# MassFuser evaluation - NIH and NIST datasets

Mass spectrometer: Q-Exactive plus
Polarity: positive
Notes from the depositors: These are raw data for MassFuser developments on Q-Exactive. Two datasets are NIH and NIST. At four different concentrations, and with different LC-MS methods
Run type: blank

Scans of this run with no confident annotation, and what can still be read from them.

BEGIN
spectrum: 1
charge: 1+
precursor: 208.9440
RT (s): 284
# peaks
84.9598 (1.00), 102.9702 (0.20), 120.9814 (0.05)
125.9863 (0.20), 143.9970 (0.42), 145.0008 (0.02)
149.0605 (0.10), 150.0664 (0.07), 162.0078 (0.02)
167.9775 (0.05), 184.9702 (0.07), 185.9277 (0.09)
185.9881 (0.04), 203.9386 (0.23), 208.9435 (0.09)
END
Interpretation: Likely inorganic or metal-containing ion.

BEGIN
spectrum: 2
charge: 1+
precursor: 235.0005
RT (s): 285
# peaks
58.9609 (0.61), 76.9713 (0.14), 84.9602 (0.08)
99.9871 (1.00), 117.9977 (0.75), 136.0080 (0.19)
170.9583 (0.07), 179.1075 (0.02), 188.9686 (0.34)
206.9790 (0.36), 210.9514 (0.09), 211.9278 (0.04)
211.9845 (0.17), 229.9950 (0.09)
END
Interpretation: Likely inorganic or metal-containing ion.

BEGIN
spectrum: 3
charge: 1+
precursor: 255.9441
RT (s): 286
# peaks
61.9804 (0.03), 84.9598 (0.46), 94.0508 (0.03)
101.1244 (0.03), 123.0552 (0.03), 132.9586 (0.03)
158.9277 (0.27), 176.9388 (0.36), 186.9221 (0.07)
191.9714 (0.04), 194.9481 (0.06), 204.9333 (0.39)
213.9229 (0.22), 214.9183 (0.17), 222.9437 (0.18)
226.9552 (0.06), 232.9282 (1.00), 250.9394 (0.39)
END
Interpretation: Likely inorganic or metal-containing ion.

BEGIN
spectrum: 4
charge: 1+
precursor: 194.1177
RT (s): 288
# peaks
58.0656 (0.16) C3H8N+ (C8H8O2 lost), 58.9609 (0.04), 99.9872 (0.02)
107.0493 (0.02), 117.9977 (0.01), 135.0441 (0.51) C8H7O2+ (C3H9N lost)
136.0476 (0.02), 138.0662 (0.02), 170.9733 (0.02)
194.1177 (1.00) precursor
END
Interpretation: Tentatively (4-carboxyphenyl)methyl-trimethylazanium, C[N+](C)(C)Cc1ccc(C(=O)O)cc1 (C11H16NO2, [M]+).
Ranked candidates for C11H16NO2 [M]+: (4-carboxyphenyl)methyl-trimethylazanium, C[N+](C)(C)Cc1ccc(C(=O)O)cc1, p=57% | (3-carboxyphenyl)methyl-trimethylazanium, C[N+](C)(C)Cc1cccc(C(=O)O)c1, p=6% | other, p=37%

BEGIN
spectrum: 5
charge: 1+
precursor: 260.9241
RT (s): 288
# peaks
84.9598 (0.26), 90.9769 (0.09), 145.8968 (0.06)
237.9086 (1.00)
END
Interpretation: Likely inorganic or metal-containing ion. This scan alone may not settle the call.

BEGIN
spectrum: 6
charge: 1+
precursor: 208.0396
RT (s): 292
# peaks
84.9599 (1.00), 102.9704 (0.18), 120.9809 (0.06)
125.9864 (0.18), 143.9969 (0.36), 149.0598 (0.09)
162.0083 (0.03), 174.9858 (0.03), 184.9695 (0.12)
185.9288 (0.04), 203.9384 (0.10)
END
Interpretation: Likely inorganic or metal-containing ion.

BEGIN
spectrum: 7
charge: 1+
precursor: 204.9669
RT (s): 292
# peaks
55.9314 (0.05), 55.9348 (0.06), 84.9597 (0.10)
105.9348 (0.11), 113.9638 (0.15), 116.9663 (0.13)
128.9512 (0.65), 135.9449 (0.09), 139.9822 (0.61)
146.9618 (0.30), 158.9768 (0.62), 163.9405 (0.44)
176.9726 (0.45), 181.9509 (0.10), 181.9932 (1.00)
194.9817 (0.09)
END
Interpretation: Likely inorganic or metal-containing ion.

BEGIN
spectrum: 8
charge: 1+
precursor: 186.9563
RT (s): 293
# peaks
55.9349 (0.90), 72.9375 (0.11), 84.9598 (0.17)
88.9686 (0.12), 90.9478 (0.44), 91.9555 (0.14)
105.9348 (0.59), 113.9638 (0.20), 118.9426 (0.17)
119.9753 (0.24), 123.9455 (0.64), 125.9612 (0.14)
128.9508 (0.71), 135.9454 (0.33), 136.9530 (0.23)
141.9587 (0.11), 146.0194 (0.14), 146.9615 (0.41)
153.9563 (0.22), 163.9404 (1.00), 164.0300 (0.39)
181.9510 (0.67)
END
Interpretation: Likely inorganic or metal-containing ion.

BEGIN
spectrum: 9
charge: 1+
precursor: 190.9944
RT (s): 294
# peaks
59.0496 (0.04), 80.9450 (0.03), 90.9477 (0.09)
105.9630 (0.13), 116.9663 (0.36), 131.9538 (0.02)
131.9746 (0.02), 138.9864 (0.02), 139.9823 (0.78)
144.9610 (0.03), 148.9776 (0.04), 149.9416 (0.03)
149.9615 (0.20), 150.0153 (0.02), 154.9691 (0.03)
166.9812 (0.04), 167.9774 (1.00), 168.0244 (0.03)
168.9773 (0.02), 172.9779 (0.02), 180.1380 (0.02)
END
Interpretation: Likely inorganic or metal-containing ion.

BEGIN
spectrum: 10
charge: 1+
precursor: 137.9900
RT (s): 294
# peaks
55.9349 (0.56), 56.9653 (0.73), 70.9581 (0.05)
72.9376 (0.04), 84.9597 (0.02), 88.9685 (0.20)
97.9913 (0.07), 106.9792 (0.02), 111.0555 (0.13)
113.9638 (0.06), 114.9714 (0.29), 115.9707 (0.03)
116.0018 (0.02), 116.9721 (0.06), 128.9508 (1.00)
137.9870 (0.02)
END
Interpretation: Likely inorganic or metal-containing ion.

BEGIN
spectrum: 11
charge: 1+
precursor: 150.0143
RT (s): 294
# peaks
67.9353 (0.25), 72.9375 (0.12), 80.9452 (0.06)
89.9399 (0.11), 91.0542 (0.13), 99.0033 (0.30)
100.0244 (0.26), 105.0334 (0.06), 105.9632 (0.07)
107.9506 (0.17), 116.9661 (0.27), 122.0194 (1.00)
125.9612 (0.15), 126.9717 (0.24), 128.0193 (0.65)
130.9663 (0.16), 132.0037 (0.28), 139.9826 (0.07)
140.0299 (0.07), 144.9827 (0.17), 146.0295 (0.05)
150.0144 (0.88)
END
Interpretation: Mass differences fit H2O to 132.0037, CO to 122.0194.

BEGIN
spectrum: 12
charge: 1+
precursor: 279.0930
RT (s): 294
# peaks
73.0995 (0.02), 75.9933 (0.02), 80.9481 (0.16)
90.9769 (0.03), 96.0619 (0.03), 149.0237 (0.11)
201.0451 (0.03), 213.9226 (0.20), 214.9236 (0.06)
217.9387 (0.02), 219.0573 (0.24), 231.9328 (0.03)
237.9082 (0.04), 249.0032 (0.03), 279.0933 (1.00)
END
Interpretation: Tentative composition C18H16OP+. This scan alone may not settle the call.

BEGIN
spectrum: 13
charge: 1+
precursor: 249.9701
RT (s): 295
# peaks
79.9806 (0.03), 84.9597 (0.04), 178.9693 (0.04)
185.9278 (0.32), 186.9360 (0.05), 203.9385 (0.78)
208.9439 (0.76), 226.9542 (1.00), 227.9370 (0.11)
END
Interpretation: Likely inorganic or metal-containing ion.

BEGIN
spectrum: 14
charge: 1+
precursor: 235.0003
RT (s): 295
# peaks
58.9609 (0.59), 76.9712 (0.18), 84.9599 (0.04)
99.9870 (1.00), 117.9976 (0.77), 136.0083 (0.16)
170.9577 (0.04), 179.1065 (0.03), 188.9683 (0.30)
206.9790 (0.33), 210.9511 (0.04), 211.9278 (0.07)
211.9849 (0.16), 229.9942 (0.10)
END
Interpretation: Likely inorganic or metal-containing ion.

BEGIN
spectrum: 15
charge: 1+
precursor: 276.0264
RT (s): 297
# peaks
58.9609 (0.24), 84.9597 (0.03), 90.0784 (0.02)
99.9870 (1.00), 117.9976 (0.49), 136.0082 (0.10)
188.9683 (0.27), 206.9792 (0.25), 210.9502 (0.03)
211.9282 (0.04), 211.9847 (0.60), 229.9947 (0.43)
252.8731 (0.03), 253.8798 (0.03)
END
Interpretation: Likely inorganic or metal-containing ion.

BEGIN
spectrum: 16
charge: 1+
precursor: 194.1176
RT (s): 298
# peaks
58.0656 (0.13) C3H8N+ (C8H8O2 lost), 58.9609 (0.03), 99.9870 (0.01)
107.0492 (0.02), 117.9977 (0.01), 135.0441 (0.48) C8H7O2+ (C3H9N lost)
136.0474 (0.02), 170.9731 (0.01), 194.1177 (1.00) precursor
END
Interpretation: Tentatively (4-carboxyphenyl)methyl-trimethylazanium, C[N+](C)(C)Cc1ccc(C(=O)O)cc1 (C11H16NO2, [M]+).
Ranked candidates for C11H16NO2 [M]+: (4-carboxyphenyl)methyl-trimethylazanium, C[N+](C)(C)Cc1ccc(C(=O)O)cc1, p=57% | (3-carboxyphenyl)methyl-trimethylazanium, C[N+](C)(C)Cc1cccc(C(=O)O)c1, p=6% | other, p=37%

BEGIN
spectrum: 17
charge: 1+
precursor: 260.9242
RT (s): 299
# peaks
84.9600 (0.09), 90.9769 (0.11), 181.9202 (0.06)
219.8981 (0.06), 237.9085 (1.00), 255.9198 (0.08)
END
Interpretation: Likely inorganic or metal-containing ion.

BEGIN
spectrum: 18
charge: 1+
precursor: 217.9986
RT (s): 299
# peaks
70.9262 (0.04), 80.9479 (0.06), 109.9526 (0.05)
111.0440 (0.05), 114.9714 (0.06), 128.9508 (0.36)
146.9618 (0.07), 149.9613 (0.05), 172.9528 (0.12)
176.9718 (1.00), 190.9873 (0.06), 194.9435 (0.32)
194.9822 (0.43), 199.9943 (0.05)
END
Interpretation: Likely inorganic or metal-containing ion.

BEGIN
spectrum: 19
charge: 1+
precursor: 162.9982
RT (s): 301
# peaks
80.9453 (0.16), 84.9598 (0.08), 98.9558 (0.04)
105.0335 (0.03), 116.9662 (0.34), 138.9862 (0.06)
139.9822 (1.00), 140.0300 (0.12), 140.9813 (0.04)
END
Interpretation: Likely inorganic or metal-containing ion.

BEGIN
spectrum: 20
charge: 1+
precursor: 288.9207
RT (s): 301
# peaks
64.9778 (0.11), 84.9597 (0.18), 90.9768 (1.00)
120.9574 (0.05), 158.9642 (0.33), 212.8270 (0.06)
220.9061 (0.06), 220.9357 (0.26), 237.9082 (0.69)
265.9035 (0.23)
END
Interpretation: Likely inorganic or metal-containing ion.

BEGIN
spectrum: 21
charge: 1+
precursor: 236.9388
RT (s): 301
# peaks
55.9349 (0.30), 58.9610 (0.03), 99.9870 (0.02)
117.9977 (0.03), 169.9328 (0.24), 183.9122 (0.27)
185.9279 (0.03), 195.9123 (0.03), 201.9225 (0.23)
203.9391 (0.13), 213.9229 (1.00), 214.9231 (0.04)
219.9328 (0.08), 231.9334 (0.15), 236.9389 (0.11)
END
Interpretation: Likely inorganic or metal-containing ion.

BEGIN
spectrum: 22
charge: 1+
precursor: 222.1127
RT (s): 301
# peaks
58.0656 (0.46) C3H8N+ (C9H8O3 lost), 59.0579 (0.03), 60.0813 (0.04) C3H10N+ (C9H6O3 lost)
67.0496 (0.04), 90.9769 (0.07), 91.0546 (0.15) C7H7+ (C5H9NO3 lost)
98.9755 (0.04), 119.0495 (0.60) C8H7O+ (C4H9NO2 lost), 135.0447 (0.16) C8H7O2+ (C4H9NO lost)
163.0400 (0.20) C9H7O3+ (C3H9N lost), 174.9861 (0.07), 176.9810 (0.41)
178.1225 (0.48) C11H16NO+ (CO2 lost), 199.9971 (0.42), 222.1127 (1.00) precursor
END
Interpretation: Tentative composition C12H16NO3+.
